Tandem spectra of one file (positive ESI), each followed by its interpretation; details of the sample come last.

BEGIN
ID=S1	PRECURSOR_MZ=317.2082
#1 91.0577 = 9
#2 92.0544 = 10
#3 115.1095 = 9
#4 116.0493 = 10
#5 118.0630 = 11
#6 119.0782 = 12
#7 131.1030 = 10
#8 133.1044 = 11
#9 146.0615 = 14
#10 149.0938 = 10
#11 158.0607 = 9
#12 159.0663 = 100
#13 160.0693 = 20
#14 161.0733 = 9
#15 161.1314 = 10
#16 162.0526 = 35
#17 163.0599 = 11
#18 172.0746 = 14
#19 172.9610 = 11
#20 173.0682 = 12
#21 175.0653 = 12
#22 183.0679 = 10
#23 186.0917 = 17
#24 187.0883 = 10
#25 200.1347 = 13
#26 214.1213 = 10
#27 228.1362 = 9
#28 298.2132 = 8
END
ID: Tentative composition C18H30NaO3+. This ion alone may not settle the call. Some main peaks are unassigned, so the spectrum may be mixed. RT 7.2 min.

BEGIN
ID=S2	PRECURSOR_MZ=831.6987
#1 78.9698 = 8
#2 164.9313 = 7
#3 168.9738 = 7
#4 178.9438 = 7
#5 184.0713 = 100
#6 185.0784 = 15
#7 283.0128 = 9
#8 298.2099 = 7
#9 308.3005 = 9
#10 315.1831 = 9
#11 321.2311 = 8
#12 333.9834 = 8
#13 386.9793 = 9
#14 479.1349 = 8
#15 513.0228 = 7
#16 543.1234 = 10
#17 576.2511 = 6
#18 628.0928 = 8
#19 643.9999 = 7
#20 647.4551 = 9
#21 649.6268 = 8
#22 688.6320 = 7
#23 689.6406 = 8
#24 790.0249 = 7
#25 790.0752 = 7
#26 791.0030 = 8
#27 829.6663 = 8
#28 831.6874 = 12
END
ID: Tentative composition C47H96N2O7P+. RT 7.3 min.

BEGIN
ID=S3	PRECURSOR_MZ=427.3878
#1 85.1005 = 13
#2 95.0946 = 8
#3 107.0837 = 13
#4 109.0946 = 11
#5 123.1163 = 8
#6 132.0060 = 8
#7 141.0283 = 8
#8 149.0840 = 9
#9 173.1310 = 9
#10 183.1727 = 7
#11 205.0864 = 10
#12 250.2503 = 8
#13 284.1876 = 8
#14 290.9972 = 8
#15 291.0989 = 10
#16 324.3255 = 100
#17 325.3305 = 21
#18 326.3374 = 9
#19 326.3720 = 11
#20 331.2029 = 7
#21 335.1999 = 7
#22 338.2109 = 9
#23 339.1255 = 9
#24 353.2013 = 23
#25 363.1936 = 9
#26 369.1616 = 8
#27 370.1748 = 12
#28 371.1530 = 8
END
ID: C25H51N2O3+; most likely C25H50N2O3 as [M+H]+. No structure assigned. A better scan would help confirm this. RT 7.4 min.
Assigned peaks: 324.3255 = C21H42NO+; 123.1163 = C9H15+; 85.1005 = C6H13+
Candidates for C25H50N2O3 [M+H]+, with the chance of each: carboxymethyl-dimethyl-[3-(octadecanoylamino)propyl]azanium, CCCCCCCCCCCCCCCCCC(=O)NCCC[N+](C)(C)CC(=O)[O-] 35%; CC(C)CCCCCCCCCCCCCCC(=O)NCCC[N+](C)(C)CC(=O)[O-] 4%; other 61%

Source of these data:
Source given for the study: Homo sapiens
MS platform: maXis
Preparation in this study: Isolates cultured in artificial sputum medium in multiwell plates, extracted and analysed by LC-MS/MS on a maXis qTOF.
Material: culture
Medium: artificial sputum medium
Title: CF Strains ASM Media
